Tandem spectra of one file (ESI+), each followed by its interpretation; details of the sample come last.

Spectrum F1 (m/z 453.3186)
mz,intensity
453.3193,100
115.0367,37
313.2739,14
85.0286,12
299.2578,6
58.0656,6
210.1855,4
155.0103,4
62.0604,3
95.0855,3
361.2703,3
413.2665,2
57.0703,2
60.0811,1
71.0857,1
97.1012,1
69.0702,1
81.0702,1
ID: Small ions: 95.0855 C7H11+, 85.0286 C4H5O2+, 62.0604 C2H8NO+, 58.0656 C3H8N+, 57.0703 C4H9+. RT = 7.3 min

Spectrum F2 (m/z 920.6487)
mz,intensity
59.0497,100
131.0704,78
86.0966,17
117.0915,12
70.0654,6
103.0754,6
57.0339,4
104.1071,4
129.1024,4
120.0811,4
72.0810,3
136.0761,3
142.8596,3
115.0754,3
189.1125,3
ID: Small ions: 131.0704 C6H11O3+, 117.0915 C6H13O2+, 103.0754 C5H11O2+, 86.0966 C5H12N+, 70.0654 C4H8N+, 59.0497 C3H7O+. RT = 7.4 min

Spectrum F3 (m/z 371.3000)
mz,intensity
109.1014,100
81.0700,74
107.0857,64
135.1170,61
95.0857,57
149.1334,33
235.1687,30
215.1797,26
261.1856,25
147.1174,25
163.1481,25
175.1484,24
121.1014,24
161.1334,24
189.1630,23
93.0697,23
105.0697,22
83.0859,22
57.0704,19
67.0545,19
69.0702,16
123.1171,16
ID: Small ions: 163.1481 C12H19+, 147.1174 C11H15+, 135.1170 C10H15+, 123.1171 C9H15+, 121.1014 C9H13+, 109.1014 C8H13+, 107.0857 C8H11+, 105.0697 C8H9+, 95.0857 C7H11+, 93.0697 C7H9+, 83.0859 C6H11+, 81.0700 C6H9+, 69.0702 C5H9+, 67.0545 C5H7+, 57.0704 C4H9+. RT = 7.4 min

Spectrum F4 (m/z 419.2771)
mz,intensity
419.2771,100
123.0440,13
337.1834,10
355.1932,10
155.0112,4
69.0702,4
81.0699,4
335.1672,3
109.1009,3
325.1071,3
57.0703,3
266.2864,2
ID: Small ions: 123.0440 C7H7O2+, 109.1009 C8H13+, 81.0699 C6H9+, 69.0702 C5H9+, 57.0703 C4H9+. RT = 7.4 min

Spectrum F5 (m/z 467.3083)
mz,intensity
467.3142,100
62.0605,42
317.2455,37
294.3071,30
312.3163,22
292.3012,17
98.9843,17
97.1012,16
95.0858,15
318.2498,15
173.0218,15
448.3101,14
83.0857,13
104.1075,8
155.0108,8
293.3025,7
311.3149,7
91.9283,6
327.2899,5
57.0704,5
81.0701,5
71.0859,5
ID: Small ions: 104.1075 C5H14NO+, 97.1012 C7H13+, 95.0858 C7H11+, 83.0857 C6H11+, 81.0701 C6H9+, 71.0859 C5H11+, 62.0605 C2H8NO+, 57.0704 C4H9+. RT = 7.5 min

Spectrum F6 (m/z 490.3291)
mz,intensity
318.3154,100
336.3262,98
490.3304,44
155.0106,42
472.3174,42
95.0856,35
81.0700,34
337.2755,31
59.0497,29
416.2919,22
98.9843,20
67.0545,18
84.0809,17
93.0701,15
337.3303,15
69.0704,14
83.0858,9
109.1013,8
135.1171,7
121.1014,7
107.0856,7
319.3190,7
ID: Likely the lipid LPE O-20:3 (C25H48NO6P, [M+H]+). (p = 0.89). RT = 7.6 min.
Assigned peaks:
  59.0497 C3H7O+
  67.0545 C5H7+
  69.0704 C5H9+
  81.0700 C6H9+
  83.0858 C6H11+
  84.0809 C5H10N+
  93.0701 C7H9+
  95.0856 C7H11+
  98.9843 H4O4P+
  107.0856 C8H11+
  109.1013 C8H13+
  121.1014 C9H13+
  135.1171 C10H15+
  155.0106 C3H8O5P+
  318.3154 C22H40N+
  336.3262 C22H42NO+
  416.2919 C22H43NO4P+ (C3H6O2 lost)
  490.3304 C25H49NO6P+ (precursor)

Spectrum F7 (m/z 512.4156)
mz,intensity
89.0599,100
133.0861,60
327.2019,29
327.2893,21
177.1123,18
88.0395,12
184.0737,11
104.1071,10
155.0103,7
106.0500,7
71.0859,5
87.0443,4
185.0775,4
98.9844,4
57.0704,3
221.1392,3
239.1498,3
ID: Tentatively Dodecylheptaglycol, CCCCCCCCCCCCOCCOCCOCCOCCOCCOCCOCCO or a related isomer (C26H54O8, [M+NH4]+). (p = 0.60). RT = 7.6 min.
Chance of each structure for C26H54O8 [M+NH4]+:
  Dodecylheptaglycol, CCCCCCCCCCCCOCCOCCOCCOCCOCCOCCOCCO (60%)
  something else (40%)
Assigned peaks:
  71.0859 C5H11+
  87.0443 C4H7O2+
  89.0599 C4H9O2+
  133.0861 C6H13O3+
  177.1123 C8H17O4+
  184.0737 C9H12O4+•
  327.2019 C14H31O8+

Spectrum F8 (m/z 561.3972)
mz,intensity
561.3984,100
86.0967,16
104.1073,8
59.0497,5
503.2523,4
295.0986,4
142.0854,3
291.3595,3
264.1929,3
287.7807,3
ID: Small ions: 104.1073 C5H14NO+, 86.0967 C5H12N+, 59.0497 C3H7O+. RT = 7.6 min

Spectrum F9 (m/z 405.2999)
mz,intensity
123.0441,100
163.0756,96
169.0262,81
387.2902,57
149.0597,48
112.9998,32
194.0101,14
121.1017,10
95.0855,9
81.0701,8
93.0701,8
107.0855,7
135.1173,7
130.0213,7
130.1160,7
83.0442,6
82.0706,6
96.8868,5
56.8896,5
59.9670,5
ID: Likely formula C25H40O4 ([M+H]+, ion C25H41O4+). Class: Fatty Acyls. (p = 0.88). RT = 7.6 min.
Assigned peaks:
  81.0701 C6H9+
  93.0701 C7H9+
  95.0855 C7H11+
  107.0855 C8H11+
  121.1017 C9H13+
  123.0441 C7H7O2+
  135.1173 C10H15+
  149.0597 C9H9O2+
  163.0756 C10H11O2+
  387.2902 C25H39O3+ (H2O lost)

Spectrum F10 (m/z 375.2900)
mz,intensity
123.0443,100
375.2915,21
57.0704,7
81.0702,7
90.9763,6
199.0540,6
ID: Tentative composition C24H39O3+. (p = 0.64). RT = 7.6 min.
Chance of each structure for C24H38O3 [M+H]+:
  1-(3,4-dihydroxyphenyl)octadec-13-en-5-one, CCCCC=CCCCCCCCC(=O)CCCCc1ccc(O)c(O)c1 (23%)
  something else (77%)
Assigned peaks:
  57.0704 C4H9+
  81.0702 C6H9+
  123.0443 C7H7O2+
  375.2915 C24H39O3+ (precursor)

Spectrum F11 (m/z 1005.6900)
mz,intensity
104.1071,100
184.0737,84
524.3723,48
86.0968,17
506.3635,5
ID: Small ions: 104.1071 C5H14NO+, 86.0968 C5H12N+. RT = 7.6 min

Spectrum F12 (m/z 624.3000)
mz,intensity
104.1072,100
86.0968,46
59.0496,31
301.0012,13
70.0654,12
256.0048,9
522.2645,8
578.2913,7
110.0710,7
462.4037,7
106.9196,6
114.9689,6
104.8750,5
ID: Small ions: 110.0710 C5H8N3+, 104.1072 C5H14NO+, 86.0968 C5H12N+, 70.0654 C4H8N+, 59.0496 C3H7O+. RT = 7.7 min

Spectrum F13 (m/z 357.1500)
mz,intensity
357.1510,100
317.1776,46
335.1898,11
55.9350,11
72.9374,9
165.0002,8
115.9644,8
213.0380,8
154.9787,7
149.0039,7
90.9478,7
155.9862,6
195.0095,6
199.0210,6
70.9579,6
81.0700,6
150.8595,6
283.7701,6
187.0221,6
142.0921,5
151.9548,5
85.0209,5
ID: Small ions: 81.0700 C6H9+. RT = 7.8 min

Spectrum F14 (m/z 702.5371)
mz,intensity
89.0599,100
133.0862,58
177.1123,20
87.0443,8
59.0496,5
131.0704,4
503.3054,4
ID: Tentative composition C35H76NO12+. (p = 0.58). RT = 7.8 min.
Chance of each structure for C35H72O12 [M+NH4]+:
  CCCCCCCCCCCCCOCCOCCOCCOCCOCCOCCOCCOCCOCCOCCOCCO (41%)
  something else (59%)
Assigned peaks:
  59.0496 C3H7O+
  87.0443 C4H7O2+
  89.0599 C4H9O2+
  131.0704 C6H11O3+
  133.0862 C6H13O3+
  177.1123 C8H17O4+

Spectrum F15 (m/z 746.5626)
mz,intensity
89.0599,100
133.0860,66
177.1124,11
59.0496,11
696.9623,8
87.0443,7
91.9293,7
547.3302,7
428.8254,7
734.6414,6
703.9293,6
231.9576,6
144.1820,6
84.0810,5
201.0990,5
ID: Likely formula C37H76O13 ([M+NH4]+, ion C37H80NO13+). (p = 0.86). RT = 7.8 min.
Chance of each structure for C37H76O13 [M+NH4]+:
  CCCCCCCCCCCCCOCCOCCOCCOCCOCCOCCOCCOCCOCCOCCOCCOCCO (46%)
  CC(C)CCCCCCCCCCOCCOCCOCCOCCOCCOCCOCCOCCOCCOCCOCCOCCO (4%)
  something else (50%)
Assigned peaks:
  59.0496 C3H7O+
  87.0443 C4H7O2+
  89.0599 C4H9O2+
  133.0860 C6H13O3+
  177.1124 C8H17O4+

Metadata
Sample origin: Mus musculus
Mass spectrometer: Q Exactive
Material: caecum
Method: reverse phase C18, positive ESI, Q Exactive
Extract: methanol-water (1:1)
Dataset: ABX 3D Mouse Plates 1-16
Accession: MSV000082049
